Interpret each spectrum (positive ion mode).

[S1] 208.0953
strong (>30%): 84.9595 120.0805 [C8H10N+ (loss of C3H4O3)] 124.0731 143.9966 149.0230 [C8H5O3+ (loss of C3H9N)] 151.0386 [C8H7O3+ (loss of C3H7N)] 166.0494 [C8H8NO3+ (loss of C3H6)] 167.0699 [C9H11O3+ (loss of C2H3N)] 208.0960 [precursor]
medium (5-30%): 102.9700 108.0441 [C6H6NO+ (loss of C5H8O2)] 149.0594 [C9H9O2+ (loss of C2H5NO)] 166.0856 [C9H12NO2+ (loss of C2H2O)] 191.0697 [C11H11O3+ (loss of NH3)]
Tentative composition C11H14NO3+. A better scan would help confirm this. (p = 0.59). Observed at 0.5 min.

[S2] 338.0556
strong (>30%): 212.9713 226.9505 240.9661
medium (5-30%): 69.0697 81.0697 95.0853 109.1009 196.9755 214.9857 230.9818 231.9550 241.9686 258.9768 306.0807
Likely inorganic or metal-containing ion. (p = 0.80). Observed at 0.4 min.

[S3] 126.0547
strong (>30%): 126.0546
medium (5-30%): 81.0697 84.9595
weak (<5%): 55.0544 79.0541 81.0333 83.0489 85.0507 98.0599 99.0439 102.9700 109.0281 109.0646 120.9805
Composition C6H8NO2+; not identified further. Observed at 0.4 min.

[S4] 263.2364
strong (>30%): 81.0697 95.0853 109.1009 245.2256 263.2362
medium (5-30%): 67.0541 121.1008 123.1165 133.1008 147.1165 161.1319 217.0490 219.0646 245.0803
Neutral losses: H2O to 245.2256. Small ions: 161.1319 C12H17+, 147.1165 C11H15+, 133.1008 C10H13+, 123.1165 C9H15+, 109.1009 C8H13+, 95.0853 C7H11+, 81.0697 C6H9+, 67.0541 C5H7+. No confident formula. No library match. Observed at 0.4 min.

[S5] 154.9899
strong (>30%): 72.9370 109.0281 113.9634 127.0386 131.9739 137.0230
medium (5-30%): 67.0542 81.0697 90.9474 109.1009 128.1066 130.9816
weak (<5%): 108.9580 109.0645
Probably not a sample metabolite as such: iron adduct ion, FeC4H7N2O+. (p = 0.93). Observed at 0.4 min.

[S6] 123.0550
strong (>30%): 123.0549 [precursor]
medium (5-30%): 79.0177 [C5H3O+ (loss of CH4N2)] 80.0493 [C5H6N+ (loss of HNCO)] 88.0229 95.0489 96.0441 [C5H6NO+ (loss of HCN)]
weak (<5%): 53.0387 56.9649 67.0542 [C5H7+ (loss of CN2O)] 70.0124 79.0541 81.0696 95.0853 106.0285 [C6H4NO+ (loss of NH3)]
[M+H]+ of C6H6N2O, probably Nicotinamide, NC(=O)c1cccnc1. Likely class: Pyridines and derivatives. (p = 0.86). Observed at 0.5 min.
Chance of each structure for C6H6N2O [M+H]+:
  Nicotinamide, NC(=O)c1cccnc1 0.86
  not listed 0.14

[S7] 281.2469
strong (>30%): 69.0698 [C5H9+] 81.0697 [C6H9+] 83.0853 [C6H11+ (loss of C12H22O2)] 95.0853 [C7H11+ (loss of C11H22O2)] 97.1010 [C7H13+ (loss of C11H20O2)] 136.0615 245.2257 [C18H29+ (loss of 2 H2O)]
medium (5-30%): 55.0544 [C4H7+] 57.0700 [C4H9+] 109.1009 [C8H13+ (loss of C10H20O2)] 111.1165 [C8H15+ (loss of C10H18O2)] 133.1009 [C10H13+ (loss of C8H20O2)] 147.1164 [C11H15+ (loss of C7H18O2)] 263.2363 [C18H31O+ (loss of H2O)]
Composition C18H33O2+; not identified further. (p = 1.00). Observed at 0.4 min.

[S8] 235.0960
strong (>30%): 118.0860 191.0699 [C11H11O3+ (loss of C2H4O)] 217.0853 [C13H13O3+ (loss of H2O)] 235.0959 [precursor]
medium (5-30%): 161.0957 [C11H13O+ (loss of C2H2O3)] 174.0671 175.0749 [C11H11O2+ (loss of C2H4O2)] 185.0593 [C12H9O2+ (loss of CH6O2)] 188.9241 189.0906 [C12H13O2+ (loss of CH2O2)] 193.9296 207.0648 [C11H11O4+ (loss of C2H4)] 211.9401 218.0885
C13H15O4+; most likely C13H14O4 as [M+H]+. No structure assigned. (p = 0.86). Observed at 0.3 min.

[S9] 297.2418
strong (>30%): 67.0542 [C5H7+] 69.0698 [C5H9+] 71.0854 [C5H11+] 81.0698 [C6H9+] 83.0853 [C6H11+] 95.0853 [C7H11+] 99.0802 [C6H11O+ (loss of C12H22O2)] 109.1010 [C8H13+ (loss of C10H20O3)] 121.1009 135.1167 [C10H15+ (loss of C8H18O3)] 152.0564 279.2312 [C18H31O2+ (loss of H2O)]
medium (5-30%): 97.1009 [C7H13+] 136.0616
Composition C18H33O3+; not identified further. (p = 1.00). Observed at 0.5 min.

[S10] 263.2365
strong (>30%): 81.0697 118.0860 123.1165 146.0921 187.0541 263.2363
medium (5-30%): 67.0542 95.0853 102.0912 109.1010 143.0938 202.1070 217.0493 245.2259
Tentative composition C18H31O+. Some main peaks are unassigned, so the spectrum may be mixed. Observed at 0.3 min.

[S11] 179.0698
strong (>30%): 105.0697 [C8H9+ (loss of C2H2O3)] 120.0441 133.0644 [C9H9O+ (loss of CH2O2)] 157.0175 161.0593 [C10H9O2+ (loss of H2O)] 179.0696 [precursor]
medium (5-30%): 81.0697 [C6H9+ (loss of C4H2O3)] 95.0489 [C6H7O+ (loss of C4H4O2)] 107.0488 [C7H7O+ (loss of C3H4O2)] 132.0805 135.0437 [C8H7O2+ (loss of C2H4O)] 137.0595 [C8H9O2+ (loss of C2H2O)] 138.0544 151.0751 [C9H11O2+ (loss of CO)]
C10H11O3+; most likely C10H10O3 as [M+H]+. No structure assigned. (p = 0.87). Observed at 0.4 min.

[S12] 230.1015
strong (>30%): 67.0542 [C5H7+ (loss of C5H9NO5)] 81.0697 [C6H9+ (loss of C4H7NO5)] 84.0806 [C5H10N+ (loss of C5H6O5)] 109.1009 [C8H13+ (loss of C2H3NO5)] 111.0438 [C6H7O2+ (loss of C4H9NO3)] 125.0594 [C7H9O2+ (loss of C3H7NO3)] 126.0548 [C6H8NO2+ (loss of C4H8O3)] 151.0726 153.0543 [C8H9O3+ (loss of C2H7NO2)] 175.0748 195.0651 [C10H11O4+ (loss of H2O + NH3)] 201.0905 203.0694 213.0731
Tentative composition C10H16NO5+. (p = 0.78). Observed at 0.5 min.

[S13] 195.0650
strong (>30%): 109.0645 [C7H9O+ (loss of C3H2O3)] 125.0230 [C6H5O3+ (loss of C4H6O)] 125.0593 [C7H9O2+ (loss of C3H2O2)] 137.0593 [C8H9O2+ (loss of C2H2O2)] 139.0386 [C7H7O3+ (loss of C3H4O)] 142.0495 153.0905 180.1013 181.0853
medium (5-30%): 81.0697 [C6H9+ (loss of C4H2O4)] 97.0281 [C5H5O2+ (loss of C5H6O2)] 111.0801 [C7H11O+ (loss of C3O3)] 115.0386 [C5H7O3+ (loss of C5H4O)] 139.0749 [C8H11O2+ (loss of C2O2)]
C10H11O4+; most likely C10H10O4 as [M+H]+. No structure assigned. (p = 0.80). Observed at 0.3 min.

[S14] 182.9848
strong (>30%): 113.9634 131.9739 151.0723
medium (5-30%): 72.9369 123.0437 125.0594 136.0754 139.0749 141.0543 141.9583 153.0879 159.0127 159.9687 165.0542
Probably not a sample metabolite as such: iron adduct ion, FeC5H7N2O2+. (p = 0.52). Observed at 0.4 min.

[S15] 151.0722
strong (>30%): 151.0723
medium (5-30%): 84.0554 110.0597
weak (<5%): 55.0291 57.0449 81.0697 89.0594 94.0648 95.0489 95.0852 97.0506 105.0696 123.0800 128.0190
Composition C7H12NaO2+; not identified further. Another ion of the same compound would help confirm this. Observed at 0.4 min.

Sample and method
Source: Alternaria
Instrument: Q Exactive
Extract: ethyl acetate
Time: 3 weeks
Material: fungal culture extract
Method: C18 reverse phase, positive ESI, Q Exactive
Study: Chemical and Genetic Fungal Diversity
Keywords: LCMS, ALTERNARIA
